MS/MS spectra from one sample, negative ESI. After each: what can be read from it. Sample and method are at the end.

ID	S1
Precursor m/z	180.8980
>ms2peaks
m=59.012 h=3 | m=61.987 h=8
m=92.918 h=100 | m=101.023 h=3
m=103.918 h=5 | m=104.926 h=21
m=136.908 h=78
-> Reads as inorganic or metal-containing ion. It comes off at 6.2 min. CE 30.

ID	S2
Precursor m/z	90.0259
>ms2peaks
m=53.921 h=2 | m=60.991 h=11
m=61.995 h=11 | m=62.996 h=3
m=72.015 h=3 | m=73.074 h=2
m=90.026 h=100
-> Losses from the precursor: H2O to 72.015, C2H4 to 61.995. No formula scored well. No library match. It comes off at 6.2 min. CE 30.

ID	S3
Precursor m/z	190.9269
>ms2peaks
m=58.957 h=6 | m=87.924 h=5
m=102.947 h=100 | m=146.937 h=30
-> Reads as inorganic or metal-containing ion. It comes off at 6.2 min. CE 30.

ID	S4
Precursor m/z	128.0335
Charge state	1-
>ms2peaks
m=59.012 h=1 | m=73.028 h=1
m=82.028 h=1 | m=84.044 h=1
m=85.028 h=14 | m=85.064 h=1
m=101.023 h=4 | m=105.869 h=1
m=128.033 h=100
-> Losses from the precursor: HCN to 101.023, HNCO to 85.028. No formula scored well. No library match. It comes off at 6.2 min. CE 30.

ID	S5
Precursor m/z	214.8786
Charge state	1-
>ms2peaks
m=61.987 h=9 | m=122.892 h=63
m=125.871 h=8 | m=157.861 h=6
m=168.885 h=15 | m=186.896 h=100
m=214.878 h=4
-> Reads as inorganic or metal-containing ion. It comes off at 6.2 min. CE 30.

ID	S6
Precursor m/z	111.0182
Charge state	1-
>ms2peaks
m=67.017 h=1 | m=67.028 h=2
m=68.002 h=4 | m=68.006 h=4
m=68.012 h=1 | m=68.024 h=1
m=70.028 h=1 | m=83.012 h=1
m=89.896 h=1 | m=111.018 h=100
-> Losses from the precursor: HNCO to 68.012, CO2 to 67.028. No formula scored well. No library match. It comes off at 6.2 min. CE 30.

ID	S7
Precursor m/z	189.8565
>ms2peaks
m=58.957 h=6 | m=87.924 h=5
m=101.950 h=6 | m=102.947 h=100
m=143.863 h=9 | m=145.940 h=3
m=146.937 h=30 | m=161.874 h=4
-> Reads as inorganic or metal-containing ion. It comes off at 6.2 min. CE 30.

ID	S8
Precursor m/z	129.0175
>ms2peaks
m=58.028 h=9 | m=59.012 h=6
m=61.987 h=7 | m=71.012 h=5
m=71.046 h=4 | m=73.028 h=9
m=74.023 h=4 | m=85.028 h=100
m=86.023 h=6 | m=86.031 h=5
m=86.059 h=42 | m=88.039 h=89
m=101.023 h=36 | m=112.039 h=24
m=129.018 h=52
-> Losses from the precursor: CO to 101.023, CO2 to 85.028. No formula scored well. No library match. The spectrum may be mixed. It comes off at 6.2 min. CE 30.

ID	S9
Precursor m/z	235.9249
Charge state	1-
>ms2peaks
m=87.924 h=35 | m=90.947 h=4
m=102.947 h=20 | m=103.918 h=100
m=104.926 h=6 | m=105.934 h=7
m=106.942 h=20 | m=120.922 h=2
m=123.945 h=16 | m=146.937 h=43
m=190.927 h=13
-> Reads as inorganic or metal-containing ion. It comes off at 6.2 min. CE 30.

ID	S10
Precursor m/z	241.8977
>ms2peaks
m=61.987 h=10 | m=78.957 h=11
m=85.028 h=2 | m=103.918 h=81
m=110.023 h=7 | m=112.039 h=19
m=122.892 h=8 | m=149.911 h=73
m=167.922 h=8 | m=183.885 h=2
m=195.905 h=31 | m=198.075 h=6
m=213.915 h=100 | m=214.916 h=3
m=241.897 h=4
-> Reads as inorganic or metal-containing ion. It comes off at 6.2 min. CE 30.

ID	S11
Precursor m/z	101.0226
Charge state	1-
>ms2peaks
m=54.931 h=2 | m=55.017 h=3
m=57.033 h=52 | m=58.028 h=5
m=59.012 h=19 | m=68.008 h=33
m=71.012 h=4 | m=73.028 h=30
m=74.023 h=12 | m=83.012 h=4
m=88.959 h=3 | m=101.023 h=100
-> Losses from the precursor: CO to 73.028, C2H2O to 59.012, CO2 to 57.033. No formula scored well. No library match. It comes off at 6.2 min. CE 30.

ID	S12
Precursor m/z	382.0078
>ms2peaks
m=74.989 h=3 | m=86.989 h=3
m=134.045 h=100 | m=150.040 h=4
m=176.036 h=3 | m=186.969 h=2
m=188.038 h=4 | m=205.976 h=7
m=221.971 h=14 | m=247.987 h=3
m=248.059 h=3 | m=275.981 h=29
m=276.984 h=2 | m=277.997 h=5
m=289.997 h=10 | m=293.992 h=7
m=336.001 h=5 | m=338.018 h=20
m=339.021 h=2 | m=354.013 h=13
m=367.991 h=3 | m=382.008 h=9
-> Losses from the precursor: CO to 354.013, CO2 to 338.018. No formula scored well. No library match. It comes off at 6.2 min. CE 30.

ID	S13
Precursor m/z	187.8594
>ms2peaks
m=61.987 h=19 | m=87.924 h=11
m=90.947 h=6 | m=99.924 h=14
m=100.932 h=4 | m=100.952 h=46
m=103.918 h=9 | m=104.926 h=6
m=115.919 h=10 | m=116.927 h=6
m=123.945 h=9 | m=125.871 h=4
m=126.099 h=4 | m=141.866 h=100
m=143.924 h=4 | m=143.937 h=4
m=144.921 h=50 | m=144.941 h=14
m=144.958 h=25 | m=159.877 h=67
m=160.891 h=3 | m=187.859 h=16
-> Reads as inorganic or metal-containing ion. The spectrum may be mixed. It comes off at 6.2 min. CE 30.

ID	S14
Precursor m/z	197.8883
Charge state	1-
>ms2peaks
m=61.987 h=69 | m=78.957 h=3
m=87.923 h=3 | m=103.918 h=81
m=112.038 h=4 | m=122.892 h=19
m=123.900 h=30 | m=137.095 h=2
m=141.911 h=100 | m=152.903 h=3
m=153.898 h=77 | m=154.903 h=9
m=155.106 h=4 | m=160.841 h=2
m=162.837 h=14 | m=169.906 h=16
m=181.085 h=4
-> Reads as inorganic or metal-containing ion. It comes off at 6.2 min. CE 30.

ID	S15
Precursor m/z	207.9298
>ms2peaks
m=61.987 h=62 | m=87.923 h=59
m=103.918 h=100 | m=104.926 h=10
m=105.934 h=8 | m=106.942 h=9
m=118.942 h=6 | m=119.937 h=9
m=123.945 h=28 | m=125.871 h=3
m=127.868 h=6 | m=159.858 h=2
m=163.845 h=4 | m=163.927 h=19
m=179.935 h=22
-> Reads as inorganic or metal-containing ion. It comes off at 6.2 min. CE 30.

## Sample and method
Organism: Homo sapiens
Preparation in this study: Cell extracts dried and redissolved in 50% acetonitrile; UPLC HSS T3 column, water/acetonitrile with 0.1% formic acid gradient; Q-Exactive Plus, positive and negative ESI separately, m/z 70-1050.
Method: negative mode, HSS T3 reversed phase
Strain: RKO
Treatment: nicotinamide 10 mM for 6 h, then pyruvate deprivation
Genotype: SIRT3 knockdown (shSIRT3)
Material: colorectal cancer cells
Time: 72 h pyruvate deprivation
Dataset: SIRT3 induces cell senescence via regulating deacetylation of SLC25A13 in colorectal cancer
